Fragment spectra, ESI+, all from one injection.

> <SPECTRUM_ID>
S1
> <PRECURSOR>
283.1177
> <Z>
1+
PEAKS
	52.0265;27
	79.0906;31
	80.9479;196
	89.0597;41 C4H9O2+ (C10H10O4 lost)
	90.9768;55
	111.0442;37
	119.0493;999 C8H7O+ (C6H12O5 lost)
	120.0527;112
	121.0127;33
	121.1014;41 C9H13+ (C5H6O6 lost)
	134.1476;40
	283.1138;39
$$$$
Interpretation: Likely formula C14H18O6 ([M+H]+, ion C14H19O6+). Observed at 248 s.

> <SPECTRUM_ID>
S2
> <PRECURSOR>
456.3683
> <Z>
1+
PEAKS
	71.0494;82 C4H7O+
	81.0702;77 C6H9+
	83.0857;76 C6H11+
	95.0856;161 C7H11+
	111.0806;121 C7H11O+
	119.0856;111 C9H11+
	129.0912;413 C7H13O2+
	133.1015;89 C10H13+
	135.1173;96 C10H15+
	145.1016;240 C11H13+
	147.1170;106 C11H15+
	159.1167;97 C12H15+
	183.1171;85 C14H15+
	199.1484;81 C15H19+
	201.1644;75 C15H21+
	213.1641;115 C16H21+
	215.1792;115 C16H23+
	227.1794;120 C17H23+
	253.1949;142
	255.2108;96
	323.2732;92 C24H35+ (C2H15NO5 lost)
	349.2893;203
	367.2996;205 C26H39O+ (H11NO4 lost)
	368.3035;88
	385.3102;999 C26H41O2+ (H9NO3 lost)
	386.3131;305
	403.3208;379 C26H43O3+ (2 H2O + NH3 lost)
	404.3234;120
$$$$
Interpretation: [M+NH4]+ of C26H46O5; a weak lead is CC(O)C(O)CCC(C)C1CCC2C3C(O)CC4CC(O)CCC4(C)C3CC(O)C12C or something close to it. Likely class: Steroids and steroid derivatives. Observed at 249 s.
Possible structures for C26H46O5 [M+NH4]+ (probability): CC(O)C(O)CCC(C)C1CCC2C3C(O)CC4CC(O)CCC4(C)C3CC(O)C12C (22%) | CC(CCC(O)CCO)C1CCC2C3C(O)CC4CC(O)CCC4(C)C3CC(O)C12C (13%) | other (65%)

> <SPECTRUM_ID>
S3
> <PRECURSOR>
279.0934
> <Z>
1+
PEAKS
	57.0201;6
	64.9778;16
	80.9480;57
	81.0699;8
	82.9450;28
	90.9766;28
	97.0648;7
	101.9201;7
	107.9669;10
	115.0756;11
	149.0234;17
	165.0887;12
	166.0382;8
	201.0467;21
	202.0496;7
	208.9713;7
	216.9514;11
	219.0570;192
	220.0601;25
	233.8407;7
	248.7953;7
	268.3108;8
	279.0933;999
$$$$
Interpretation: Tentative composition C18H16OP+. Observed at 250 s.

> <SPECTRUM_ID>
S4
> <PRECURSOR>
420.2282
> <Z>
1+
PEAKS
	69.0337;66 C4H5O+
	72.0810;30
	80.9481;33
	81.0335;65 C5H5O+
	83.0493;32
	90.9766;38
	111.0442;35
	119.0493;891 C8H7O+
	120.0526;117
	124.0759;36
	129.0547;57 C6H9O3+
	130.0654;364 C9H8N+
	131.0688;34
	137.0601;48 C8H9O2+
	147.0653;22
	164.0705;26
	166.0863;722 C9H12NO2+
	167.0896;65
	180.1020;187 C10H14NO2+
	181.1053;25
	265.1072;75
	283.1175;206
	284.1205;37
	291.1703;100 C16H23N2O3+ (C9H7N lost)
	295.1440;999 C18H19N2O2+ (C7H11NO lost)
	296.1475;223
	303.1703;91 C17H23N2O3+ (C8H7N lost)
$$$$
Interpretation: Tentative composition C25H30N3O3+. Observed at 251 s.

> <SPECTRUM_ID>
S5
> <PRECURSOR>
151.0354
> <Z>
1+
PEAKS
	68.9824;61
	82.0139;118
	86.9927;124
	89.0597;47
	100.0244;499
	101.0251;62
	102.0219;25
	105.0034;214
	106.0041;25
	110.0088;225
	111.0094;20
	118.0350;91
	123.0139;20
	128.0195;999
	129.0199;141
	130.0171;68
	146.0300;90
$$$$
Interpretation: Reads as magnesium adduct ion (MgC5H7N2O2+). Observed at 252 s.

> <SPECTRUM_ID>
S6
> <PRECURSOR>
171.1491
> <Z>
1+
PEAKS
	55.0547;68 C4H7+ (C5H12N2O lost)
	69.0702;54 C5H9+ (C4H10N2O lost)
	71.0494;39
	72.0446;145 C3H6NO+ (C6H13N lost)
	72.0810;52 C4H10N+ (C5H9NO lost)
	83.0857;105 C6H11+ (C3H8N2O lost)
	88.9526;214
	89.0709;233 C3H9N2O+ (C6H10 lost)
	93.0700;62 C7H9+ (C2H10N2O lost)
	97.0078;46
	100.1121;999 C6H14N+ (C3H5NO lost)
	101.1155;67
	107.0857;57 C8H11+ (CH8N2O lost)
	109.1013;52 C8H13+ (CH6N2O lost)
	111.0805;125 C7H11O+ (C2H8N2 lost)
	122.0194;52
	125.0963;82 C8H13O+ (CH6N2 lost)
	128.1436;62 C8H18N+ (HNCO lost)
	130.0082;50
	130.1593;59
	130.9666;92
	132.0038;45
	142.1468;92
	148.0186;64
	148.0273;40
	148.9771;190
	150.0145;124
	171.1491;301 C9H19N2O+ precursor
$$$$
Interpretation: Likely formula C9H18N2O ([M+H]+, ion C9H19N2O+). Observed at 252 s.

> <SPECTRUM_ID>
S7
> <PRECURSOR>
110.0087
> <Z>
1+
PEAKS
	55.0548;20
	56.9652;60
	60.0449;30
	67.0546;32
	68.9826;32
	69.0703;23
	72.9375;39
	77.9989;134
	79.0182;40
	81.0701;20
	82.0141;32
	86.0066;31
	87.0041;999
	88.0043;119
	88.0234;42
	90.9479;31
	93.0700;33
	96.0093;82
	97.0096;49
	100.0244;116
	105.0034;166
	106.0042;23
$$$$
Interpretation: Reads as magnesium adduct ion (MgC3H4NO2+). Observed at 252 s.

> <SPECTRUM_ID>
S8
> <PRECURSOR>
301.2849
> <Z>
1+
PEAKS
	240.2321;999 C15H30NO+ (C2H7NO lost)
	241.2355;192
	301.2849;101 C17H37N2O2+ precursor
$$$$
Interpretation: [M+H]+ of C17H36N2O2; probably lauramidopropyl dimethylamine oxide, CCCCCCCCCCCC(=O)NCCC[N+](C)(C)[O-] or a near isomer. Likely class: Fatty Acyls. Observed at 252 s.
Possible structures for C17H36N2O2 [M+H]+ (probability): lauramidopropyl dimethylamine oxide, CCCCCCCCCCCC(=O)NCCC[N+](C)(C)[O-] (76%) | other (24%)

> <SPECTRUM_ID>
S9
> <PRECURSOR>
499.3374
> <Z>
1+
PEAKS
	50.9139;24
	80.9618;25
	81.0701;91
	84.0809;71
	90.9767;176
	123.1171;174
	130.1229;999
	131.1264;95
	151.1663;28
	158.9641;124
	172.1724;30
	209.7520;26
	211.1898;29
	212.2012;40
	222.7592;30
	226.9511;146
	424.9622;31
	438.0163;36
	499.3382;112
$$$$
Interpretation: Fragments with one fitting formula: 130.1229 C7H16NO+, 123.1171 C9H15+, 84.0809 C5H10N+, 81.0701 C6H9+. Ranked ion formulas (unconfirmed): C26H47N2O7+ (score 0.20, explains 42%). Observed at 253 s.

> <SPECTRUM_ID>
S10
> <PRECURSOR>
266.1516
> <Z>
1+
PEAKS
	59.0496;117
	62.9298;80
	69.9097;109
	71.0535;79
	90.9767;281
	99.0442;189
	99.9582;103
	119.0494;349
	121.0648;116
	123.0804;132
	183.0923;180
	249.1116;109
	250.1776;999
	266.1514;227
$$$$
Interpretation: Tentative composition C13H25KNO2+. Another ion of the same compound would help confirm this. Observed at 253 s.

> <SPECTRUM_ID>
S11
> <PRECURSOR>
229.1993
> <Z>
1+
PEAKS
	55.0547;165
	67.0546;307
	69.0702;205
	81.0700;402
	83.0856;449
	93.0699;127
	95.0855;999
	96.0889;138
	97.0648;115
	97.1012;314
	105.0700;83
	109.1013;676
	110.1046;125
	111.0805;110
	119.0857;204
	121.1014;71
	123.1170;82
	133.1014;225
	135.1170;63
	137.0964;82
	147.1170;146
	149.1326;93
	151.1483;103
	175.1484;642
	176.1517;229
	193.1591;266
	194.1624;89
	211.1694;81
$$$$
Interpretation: The ion is C13H26NO2+. Likely class: Fatty Acyls. The selected precursor is its M+1 isotope peak. Observed at 253 s.

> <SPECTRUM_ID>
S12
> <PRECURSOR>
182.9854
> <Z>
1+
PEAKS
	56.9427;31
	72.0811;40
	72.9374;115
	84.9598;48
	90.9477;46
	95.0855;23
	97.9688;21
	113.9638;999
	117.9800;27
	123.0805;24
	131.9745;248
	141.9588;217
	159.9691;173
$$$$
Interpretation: Likely inorganic or metal-containing ion. Observed at 254 s.

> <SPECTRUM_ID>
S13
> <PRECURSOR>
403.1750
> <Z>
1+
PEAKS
	57.0340;30
	69.0338;167 C4H5O+
	81.0336;39
	83.0492;65 C5H7O+
	90.9766;33
	93.0699;62 C7H9+
	105.0699;854 C8H9+
	106.0734;40
	111.0442;53 C6H7O2+
	113.0595;24
	119.0493;999 C8H7O+
	120.0527;106
	121.0649;360 C8H9O+
	129.0548;91 C6H9O3+
	137.0600;37
	147.0652;86 C6H11O4+
	265.1071;47 C14H17O5+ (C8H10O2 lost)
	267.1229;24
	283.1178;30
$$$$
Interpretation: Likely formula C22H26O7 ([M+H]+, ion C22H27O7+). Observed at 254 s.
Possible structures for C22H26O7 [M+H]+ (probability): Cc1ccc(C2OC3COC(c4ccc(CO)cc4)OC3C(C(O)CO)O2)cc1 (in silico) (15%) | other (85%)

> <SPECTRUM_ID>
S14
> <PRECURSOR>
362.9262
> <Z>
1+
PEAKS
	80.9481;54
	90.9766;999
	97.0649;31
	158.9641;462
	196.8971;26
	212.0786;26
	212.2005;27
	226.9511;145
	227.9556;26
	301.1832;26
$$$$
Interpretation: Reads as salt cluster ion (C5H5O10Na6+). Observed at 254 s.

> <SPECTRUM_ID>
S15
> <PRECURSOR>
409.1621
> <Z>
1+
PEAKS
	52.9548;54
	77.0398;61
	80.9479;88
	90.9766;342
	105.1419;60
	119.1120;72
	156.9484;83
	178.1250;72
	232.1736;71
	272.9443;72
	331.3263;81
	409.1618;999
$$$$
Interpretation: The ion is C22H26NaO6+. This scan alone may not settle the call. Observed at 256 s.

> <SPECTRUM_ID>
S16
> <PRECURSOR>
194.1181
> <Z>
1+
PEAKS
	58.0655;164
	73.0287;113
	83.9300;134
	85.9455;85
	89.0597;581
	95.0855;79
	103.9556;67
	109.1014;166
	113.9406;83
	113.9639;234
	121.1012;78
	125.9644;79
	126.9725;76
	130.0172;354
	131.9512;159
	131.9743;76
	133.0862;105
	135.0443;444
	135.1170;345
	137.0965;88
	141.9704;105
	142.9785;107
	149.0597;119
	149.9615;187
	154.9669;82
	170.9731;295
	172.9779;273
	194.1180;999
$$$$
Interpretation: The ion is C11H16NO2+. This scan alone may not settle the call. Observed at 257 s.

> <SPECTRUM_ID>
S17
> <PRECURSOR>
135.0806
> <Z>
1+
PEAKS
	61.0871;37
	79.0545;85 C6H7+ (C3H4O lost)
	91.0542;221 C7H7+ (C2H4O lost)
	91.8892;50
	93.0699;134 C7H9+ (C2H2O lost)
	95.0857;43
	105.0700;96 C8H9+ (CH2O lost)
	107.0856;999 C8H11+ (CO lost)
	108.0890;108
	109.0650;80 C7H9O+ (C2H2 lost)
	119.0493;45 C8H7O+ (CH4 lost)
	135.0808;149 C9H11O+ precursor
$$$$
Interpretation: Likely formula C9H10O ([M+H]+, ion C9H11O+). Likely class: Benzene and substituted derivatives. Observed at 257 s.
Possible structures for C9H10O [M+H]+ (probability): 3,4-Dimethylbenzaldehyde, Cc1ccc(C=O)cc1C (15%) | 2,4-Dimethylbenzaldehyde, Cc1ccc(C=O)c(C)c1 (7%) | 3,5-Dimethylbenzaldehyde, Cc1cc(C)cc(C=O)c1 (4%) | other (74%)

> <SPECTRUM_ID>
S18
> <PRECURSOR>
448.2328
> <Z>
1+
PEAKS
	69.0339;64 C4H5O+
	73.9209;55
	90.9765;51
	105.0699;55 C8H9+
	109.0977;50
	119.0494;999 C8H7O+
	121.0651;110 C8H9O+
	124.9649;49
	127.8797;54
	129.0549;97 C6H9O3+
	147.0655;108 C6H11O4+
	160.0761;128 C10H10NO+
	193.8816;65
	243.9420;71
	265.1076;210 C14H17O5+ (C10H17NO2 lost)
	283.1177;278 C14H19O6+ (C10H15NO lost)
	306.8313;61
	323.1051;67
	325.1559;71
	381.1656;102
	427.2057;71
$$$$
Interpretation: Tentative composition C24H34NO7+. Observed at 258 s.

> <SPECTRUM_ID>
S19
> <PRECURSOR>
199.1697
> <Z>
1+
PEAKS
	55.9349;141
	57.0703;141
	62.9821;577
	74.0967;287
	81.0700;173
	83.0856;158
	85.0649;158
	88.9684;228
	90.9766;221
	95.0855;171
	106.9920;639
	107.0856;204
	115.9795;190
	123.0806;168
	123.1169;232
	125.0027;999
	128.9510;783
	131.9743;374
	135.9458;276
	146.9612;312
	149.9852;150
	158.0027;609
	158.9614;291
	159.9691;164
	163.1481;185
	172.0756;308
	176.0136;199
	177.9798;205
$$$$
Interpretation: Likely formula C12H22O2 ([M+H]+, ion C12H23O2+). Some main peaks are unassigned, so the spectrum may be mixed. Observed at 260 s.

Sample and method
Species: Homo sapiens
MS platform: Q Exactive
Clinical group: schizophrenia
Method: positive mode, Q Exactive
Material: stool
Study: Schizophrenia and aging study
